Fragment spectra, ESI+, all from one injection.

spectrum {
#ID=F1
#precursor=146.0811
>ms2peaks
[146.080, 127] C6H12NO3+ (precursor)
[101.081, 45]
[100.076, 861] C5H10NO+ (loss of CH2O2)
[98.060, 77] C5H8NO+ (loss of CH4O2)
[83.070, 86]
[82.066, 1000] C5H8N+ (loss of CH2O2 + H2O)
}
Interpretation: C6H12NO3+; most likely C6H11NO3 as [M+H]+. No structure assigned. RT = 0.4 min.
Possible structures for C6H11NO3 [M+H]+ (probability): CN1CC(O)CC1C(=O)O (24%) | O=C(O)C1CCC(O)CN1 (7%) | 5-hydroxy-3-methylpyrrolidine-2-carboxylic acid, CC1CC(O)NC1C(=O)O (3%) | something else (66%)

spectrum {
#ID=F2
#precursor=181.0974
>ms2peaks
[163.086, 86] C9H11N2O+ (loss of H2O)
[150.082, 39]
[149.071, 41] C8H9N2O+ (loss of CH4O)
[145.076, 55] C9H9N2+ (loss of 2 H2O)
[136.097, 74]
[135.091, 336] C8H11N2+ (loss of CH2O2)
[134.080, 94]
[133.075, 1000] C8H9N2+ (loss of CH4O2)
[132.061, 30]
[122.084, 306] C7H10N2+•
[121.075, 538] C7H9N2+ (loss of C2H4O2)
[113.965, 45]
[109.076, 63] C6H9N2+ (loss of C3H4O2)
[107.061, 47] C6H7N2+ (loss of C3H6O2)
}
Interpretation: Best ion formula, uncertain: C9H13N2O2+. The call may need more than this one scan. RT = 1.1 min

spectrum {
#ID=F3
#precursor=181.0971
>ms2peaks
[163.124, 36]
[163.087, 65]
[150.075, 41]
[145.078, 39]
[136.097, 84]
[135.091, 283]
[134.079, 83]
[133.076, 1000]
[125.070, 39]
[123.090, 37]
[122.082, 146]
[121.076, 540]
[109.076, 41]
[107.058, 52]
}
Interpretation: Neutral losses: CH2O2 to 135.091, C2H4O2 to 121.076. Formula candidates: C9H13N2O2+ 0.75. Under C9H13N2O2+: peaks explained: 163.087 C9H11N2O+, 133.076 C8H9N2+, 121.076 C7H9N2+, 109.076 C6H9N2+. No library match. RT = 1.1 min

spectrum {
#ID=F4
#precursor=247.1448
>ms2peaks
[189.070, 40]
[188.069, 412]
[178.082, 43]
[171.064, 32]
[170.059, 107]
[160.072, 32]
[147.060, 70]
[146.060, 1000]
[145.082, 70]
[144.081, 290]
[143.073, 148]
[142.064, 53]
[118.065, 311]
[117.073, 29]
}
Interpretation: Low-mass fragments fit 144.081 C10H10N+, 118.065 C8H8N+. No formula scored well. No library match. RT = 1.2 min

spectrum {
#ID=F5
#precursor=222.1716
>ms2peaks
[222.171, 37] C11H20N5+ (precursor)
[164.125, 53]
[163.123, 1000] C10H15N2+ (loss of CH5N3)
[148.095, 30]
[139.087, 96]
[133.075, 34]
[123.096, 33]
[122.080, 123]
[121.075, 138]
[109.080, 29]
}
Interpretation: C11H20N5+; most likely C11H19N5 as [M+H]+. No structure assigned. This scan alone may not settle the call. RT = 1.9 min

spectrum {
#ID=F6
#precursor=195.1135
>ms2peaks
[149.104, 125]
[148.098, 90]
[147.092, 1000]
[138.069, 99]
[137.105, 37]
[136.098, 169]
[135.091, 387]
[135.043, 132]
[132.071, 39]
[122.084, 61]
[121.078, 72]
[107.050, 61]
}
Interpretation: Neutral losses: C2H4O2 to 135.091. Low-mass fragments fit 147.092 C9H11N2+, 135.091 C8H11N2+. Formula candidates: C10H15N2O2+ 0.45. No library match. RT = 2.1 min

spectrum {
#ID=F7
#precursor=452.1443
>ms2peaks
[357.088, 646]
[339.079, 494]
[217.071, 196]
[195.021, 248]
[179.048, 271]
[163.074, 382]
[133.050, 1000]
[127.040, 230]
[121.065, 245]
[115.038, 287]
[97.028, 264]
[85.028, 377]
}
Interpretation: Low-mass fragments fit 133.050 C5H9O4+, 85.028 C4H5O2+. No formula scored well. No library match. RT = 2.1 min

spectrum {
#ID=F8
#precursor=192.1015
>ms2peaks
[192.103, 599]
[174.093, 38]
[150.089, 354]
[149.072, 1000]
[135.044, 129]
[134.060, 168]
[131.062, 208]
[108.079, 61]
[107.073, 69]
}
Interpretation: Composition C11H14NO2+; not identified further. This scan alone may not settle the call. Much of the strong signal is not assigned to this ion. RT = 2.7 min

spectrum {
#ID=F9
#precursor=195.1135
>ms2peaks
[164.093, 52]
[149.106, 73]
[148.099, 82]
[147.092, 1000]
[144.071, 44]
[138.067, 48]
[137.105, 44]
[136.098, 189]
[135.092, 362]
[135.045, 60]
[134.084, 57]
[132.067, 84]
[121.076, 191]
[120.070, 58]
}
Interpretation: Neutral losses: C2H4O2 to 135.092. Formula candidates: C10H15N2O2+ 0.61. Top candidate: [M+H]+ of C10H14N2O2. Under C10H15N2O2+: peaks explained: 147.092 C9H11N2+, 135.092 C8H11N2+, 135.045 C8H7O2+, 121.076 C7H9N2+. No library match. RT = 2.8 min

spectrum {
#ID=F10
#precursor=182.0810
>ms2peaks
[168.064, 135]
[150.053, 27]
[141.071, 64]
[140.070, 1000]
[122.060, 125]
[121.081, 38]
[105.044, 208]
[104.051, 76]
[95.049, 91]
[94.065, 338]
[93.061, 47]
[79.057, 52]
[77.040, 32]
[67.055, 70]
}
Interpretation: Neutral losses: C2H2O to 140.070, C2H4O2 to 122.060. Low-mass fragments fit 122.060 C7H8NO+, 95.049 C6H7O+, 94.065 C6H8N+. No formula scored well. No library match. RT = 3.0 min

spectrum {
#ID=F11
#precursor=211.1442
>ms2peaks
[211.143, 131] C11H19N2O2+ (precursor)
[193.133, 289] C11H17N2O+ (loss of H2O)
[182.105, 75]
[175.121, 238]
[173.106, 82]
[160.098, 198]
[159.090, 141]
[150.120, 96]
[149.107, 115] C9H13N2+ (loss of C2H6O2)
[147.092, 87] C9H11N2+ (loss of C2H8O2)
[137.108, 1000] C8H13N2+ (loss of C3H6O2)
[136.098, 369]
[135.092, 342] C8H11N2+ (loss of C3H8O2)
[122.083, 249]
}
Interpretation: Best ion formula, uncertain: C11H19N2O2+. The call may need more than this one scan. RT = 3.0 min

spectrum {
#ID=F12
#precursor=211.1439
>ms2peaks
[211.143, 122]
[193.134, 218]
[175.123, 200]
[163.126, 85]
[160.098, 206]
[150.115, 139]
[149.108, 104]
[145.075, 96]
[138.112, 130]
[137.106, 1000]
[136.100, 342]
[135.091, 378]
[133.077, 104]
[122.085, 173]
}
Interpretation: Neutral losses: H2O to 193.134, 2 H2O to 175.123. Low-mass fragments fit 149.108 C9H13N2+. No formula scored well. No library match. RT = 3.0 min

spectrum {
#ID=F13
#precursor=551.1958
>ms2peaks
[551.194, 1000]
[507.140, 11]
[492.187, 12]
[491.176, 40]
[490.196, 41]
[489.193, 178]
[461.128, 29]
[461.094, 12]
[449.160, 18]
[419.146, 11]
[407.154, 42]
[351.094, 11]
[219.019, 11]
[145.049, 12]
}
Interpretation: C21H36NaO15+; most likely C21H36O15 as [M+Na]+. No structure assigned. RT = 3.0 min

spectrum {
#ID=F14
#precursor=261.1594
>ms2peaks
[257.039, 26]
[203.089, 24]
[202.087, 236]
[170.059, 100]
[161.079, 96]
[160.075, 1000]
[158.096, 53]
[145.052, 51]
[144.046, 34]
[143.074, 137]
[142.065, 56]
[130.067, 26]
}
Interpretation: Neutral losses: C3H9N to 202.087. Low-mass fragments fit 158.096 C11H12N+, 142.065 C10H8N+. No formula scored well. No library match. RT = 3.3 min

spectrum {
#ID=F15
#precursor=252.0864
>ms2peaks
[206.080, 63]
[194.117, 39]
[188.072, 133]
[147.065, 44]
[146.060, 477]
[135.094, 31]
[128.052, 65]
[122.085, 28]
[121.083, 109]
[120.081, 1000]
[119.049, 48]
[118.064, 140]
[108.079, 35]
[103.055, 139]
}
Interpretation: Formula candidates: C12H14NO5+ 0.64. Top candidate: [M+H]+ of C12H13NO5. Under C12H14NO5+: fragments: 146.060 C9H8NO+, 120.081 C8H10N+, 119.049 C8H7O+, 118.064 C8H8N+, 103.055 C8H7+. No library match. RT = 3.3 min

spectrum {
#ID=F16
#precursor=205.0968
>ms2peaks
[187.086, 682] C11H11N2O+ (loss of H2O)
[160.094, 118]
[159.092, 1000] C10H11N2+ (loss of CH2O2)
[158.086, 104]
[146.082, 59]
[145.075, 236]
[144.068, 118] C9H8N2+•
[133.068, 60]
[132.069, 70]
[131.060, 114] C8H7N2+ (loss of C3H6O2)
[118.064, 84] C8H8N+ (loss of C3H5NO2)
[117.057, 122] C8H7N+•
[107.059, 138]
[91.055, 87]
}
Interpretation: Best ion formula, uncertain: C11H13N2O2+. This scan alone may not settle the call. RT = 3.3 min

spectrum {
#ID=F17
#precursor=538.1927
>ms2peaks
[400.125, 192] C17H22NO10+
[315.136, 67]
[256.080, 78]
[255.068, 58]
[254.065, 179]
[238.072, 163] C11H12NO5+
[221.065, 143]
[220.061, 749] C11H10NO4+
[196.061, 89] C9H10NO4+
[147.049, 49]
[124.040, 137] C6H6NO2+
[106.029, 178] C6H4NO+
[98.033, 67]
[97.029, 1000] C5H5O2+
}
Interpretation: [M+H]+ of C25H31NO12; a weak lead is O=C(OCC1(O)COC(OC2C(Oc3ccc(CCO)cc3)OC(CO)C(O)C2O)C1O)c1cccnc1 or something close to it. Likely class: Organooxygen compounds. RT = 3.4 min.
Possible structures for C25H31NO12 [M+H]+ (probability): O=C(OCC1(O)COC(OC2C(Oc3ccc(CCO)cc3)OC(CO)C(O)C2O)C1O)c1cccnc1 (56%) | O=C(OCC1(O)COC(OC2C(Oc3ccc(CCO)cc3)OC(CO)C(O)C2O)C1O)c1ccccn1 (8%) | something else (36%)

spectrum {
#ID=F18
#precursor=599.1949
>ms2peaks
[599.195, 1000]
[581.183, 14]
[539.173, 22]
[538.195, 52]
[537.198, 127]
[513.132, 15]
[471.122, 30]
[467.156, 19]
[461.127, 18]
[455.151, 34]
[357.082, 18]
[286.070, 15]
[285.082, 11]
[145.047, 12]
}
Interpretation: C25H36NaO15+; most likely C25H36O15 as [M+Na]+. No structure assigned. RT = 3.6 min

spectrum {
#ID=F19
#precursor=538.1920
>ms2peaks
[401.128, 47]
[400.124, 254] C17H22NO10+
[280.082, 26]
[256.081, 22]
[255.068, 29]
[254.066, 195] C11H12NO6+
[238.071, 160] C11H12NO5+
[221.064, 81]
[220.060, 703] C11H10NO4+
[196.062, 42] C9H10NO4+
[124.040, 135] C6H6NO2+
[106.029, 110] C6H4NO+
[98.032, 70]
[97.029, 1000] C5H5O2+
}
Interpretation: [M+H]+ of C25H31NO12; a weak lead is O=C(OCC1(O)COC(OC2C(Oc3ccc(CCO)cc3)OC(CO)C(O)C2O)C1O)c1cccnc1 or something close to it. RT = 3.7 min.
Possible structures for C25H31NO12 [M+H]+ (probability): O=C(OCC1(O)COC(OC2C(Oc3ccc(CCO)cc3)OC(CO)C(O)C2O)C1O)c1cccnc1 (56%) | O=C(OCC1(O)COC(OC2C(Oc3ccc(CCO)cc3)OC(CO)C(O)C2O)C1O)c1ccccn1 (8%) | something else (36%)

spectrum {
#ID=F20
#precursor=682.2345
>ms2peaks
[622.031, 116]
[545.168, 198]
[544.167, 550] C23H30NO14+
[508.142, 87]
[482.168, 153] C22H28NO11+
[400.124, 467] C17H22NO10+
[382.113, 158] C17H20NO9+
[238.070, 608]
[221.067, 113] C8H13O7+
[220.060, 1000] C11H10NO4+
[127.041, 228]
[124.038, 124]
[106.030, 97]
[97.028, 853] C5H5O2+
}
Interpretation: C31H40NO16+; most likely C31H39NO16 as [M+H]+. No structure assigned. RT = 3.8 min

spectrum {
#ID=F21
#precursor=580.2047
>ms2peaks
[442.138, 80]
[437.087, 27]
[426.100, 34]
[425.090, 56]
[299.057, 59]
[289.058, 28]
[288.060, 226]
[287.056, 1000] C15H11O6+
[238.069, 89]
[221.062, 38]
[220.061, 279] C11H10NO4+
[124.038, 60]
[106.030, 62]
[97.029, 490] C5H5O2+
}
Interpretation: Best ion formula, uncertain: C27H34NO13+. This scan alone may not settle the call. RT = 3.8 min

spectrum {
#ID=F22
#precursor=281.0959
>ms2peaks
[178.070, 441]
[174.090, 116]
[161.042, 329] C10H9S+
[145.087, 166] C7H13O3+
[144.080, 494] C10H10N+
[136.031, 126]
[135.080, 113] C9H11O+
[135.026, 1000] C8H7S+
[132.081, 367] C9H10N+
[128.063, 129] C10H8+•
[120.080, 389]
[119.075, 134]
[105.070, 532] C8H9+
[91.055, 172] C7H7+
}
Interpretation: C13H17N2O3S+; most likely C13H16N2O3S as [M+H]+. No structure assigned. RT = 3.9 min.
Possible structures for C13H16N2O3S [M+H]+ (probability): O=C(O)CNC(=O)C1CSC(Cc2ccccc2)N1 (in silico) (20%) | something else (80%)

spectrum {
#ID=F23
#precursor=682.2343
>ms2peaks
[682.235, 66] C31H40NO16+ (precursor)
[545.168, 271]
[544.165, 1000] C23H30NO14+
[526.155, 89] C23H28NO13+
[482.165, 103] C22H28NO11+
[400.124, 218] C17H22NO10+
[382.115, 99] C17H20NO9+
[254.066, 97] C11H12NO6+
[238.071, 460] C11H12NO5+
[221.064, 99]
[220.061, 847] C11H10NO4+
[127.040, 74] C6H7O3+
[124.039, 74] C6H6NO2+
[97.029, 466] C5H5O2+
}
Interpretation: C31H40NO16+; most likely C31H39NO16 as [M+H]+. No structure assigned. RT = 4.0 min

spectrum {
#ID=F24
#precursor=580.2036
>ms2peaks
[443.137, 67]
[442.132, 319]
[288.057, 92]
[287.054, 226] C15H11O6+
[271.059, 60]
[254.069, 63]
[239.074, 70]
[238.070, 386]
[221.063, 134]
[220.061, 935] C11H10NO4+
[190.048, 85]
[124.039, 181] C6H6NO2+
[106.029, 454] C6H4NO+
[97.029, 1000] C5H5O2+
}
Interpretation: C27H34NO13+; most likely C27H33NO13 as [M+H]+. No structure assigned. RT = 4.0 min

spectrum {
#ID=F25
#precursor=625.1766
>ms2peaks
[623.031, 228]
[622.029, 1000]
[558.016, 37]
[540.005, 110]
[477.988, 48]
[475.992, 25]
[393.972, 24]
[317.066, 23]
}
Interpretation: Composition C28H33O16+; not identified further. Much of the strong signal is not assigned to this ion. RT = 4.0 min

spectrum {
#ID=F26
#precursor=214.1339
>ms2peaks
[214.134, 1000] C13H16N3+ (precursor)
[198.111, 77]
[197.108, 614] C13H13N2+ (loss of NH3)
[180.079, 69]
[172.113, 66] C12H14N+ (loss of CH2N2)
[172.086, 61]
[170.097, 55] C12H12N+ (loss of CH4N2)
[157.088, 69] C11H11N+•
[155.087, 115]
[153.069, 131]
[144.081, 136] C10H10N+ (loss of C3H6N2)
[143.074, 85] C10H9N+•
[130.067, 46]
[117.068, 37]
}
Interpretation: Best ion formula, uncertain: C13H16N3+. The call may need more than this one scan. RT = 4.1 min

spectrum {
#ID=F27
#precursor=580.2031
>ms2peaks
[443.137, 171]
[442.134, 804] C19H24NO11+
[280.080, 127]
[271.059, 80]
[255.069, 83]
[254.068, 266]
[238.072, 361] C11H12NO5+
[221.064, 127]
[220.061, 1000] C11H10NO4+
[147.044, 212] C9H7O2+
[127.037, 85]
[124.040, 140] C6H6NO2+
[106.029, 87] C6H4NO+
[97.029, 999] C5H5O2+
}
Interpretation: C27H34NO13+; most likely C27H33NO13 as [M+H]+. No structure assigned. RT = 4.2 min

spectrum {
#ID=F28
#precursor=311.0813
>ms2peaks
[311.081, 221] C12H15N4O4S+ (precursor)
[245.104, 138] C12H13N4O2+ (loss of H2O2S)
[230.080, 45]
[218.023, 78] C6H8N3O4S+ (loss of C6H7N)
[173.059, 70]
[157.080, 76]
[156.077, 1000] C6H10N3O2+
[156.012, 377] C6H6NO2S+
[155.068, 81]
[154.061, 108] C6H8N3O2+
[141.053, 38]
[127.050, 36]
[108.045, 312] C6H6NO+
[92.050, 153] C6H6N+
}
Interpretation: [M+H]+ of C12H14N4O4S, probably Sulfadimethoxine, COc1cc(NS(=O)(=O)c2ccc(N)cc2)nc(OC)n1. Likely class: Benzene and substituted derivatives. RT = 4.4 min.
Possible structures for C12H14N4O4S [M+H]+ (probability): Sulfadimethoxine, COc1cc(NS(=O)(=O)c2ccc(N)cc2)nc(OC)n1 (79%) | sulphamoprine, COc1cc(OC)nc(NS(=O)(=O)c2ccc(N)cc2)n1 (9%) | Sulfadoxine, COc1ncnc(NS(=O)(=O)c2ccc(N)cc2)c1OC (5%) | something else (7%)

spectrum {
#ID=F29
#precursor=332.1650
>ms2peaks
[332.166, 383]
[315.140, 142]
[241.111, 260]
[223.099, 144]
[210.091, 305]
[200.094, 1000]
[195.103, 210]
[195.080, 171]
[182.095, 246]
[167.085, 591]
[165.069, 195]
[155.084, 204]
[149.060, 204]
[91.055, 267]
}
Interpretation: Composition C22H22NO2+; not identified further. This scan alone may not settle the call. RT = 4.6 min

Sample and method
Source given for the study: food metagenome
Mass spectrometer: maXis
Preparation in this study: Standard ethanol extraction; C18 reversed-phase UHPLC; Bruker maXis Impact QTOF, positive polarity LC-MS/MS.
Study design: Global FoodOmics survey of grain, nut, seed and legume foods, each extracted with ethanol and profiled by untargeted LC-MS/MS. The runs compare food types; no intervention is applied.
Sample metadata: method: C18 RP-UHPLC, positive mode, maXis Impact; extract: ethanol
Dataset: GFOP - Food - Plate11 grain nut
MassIVE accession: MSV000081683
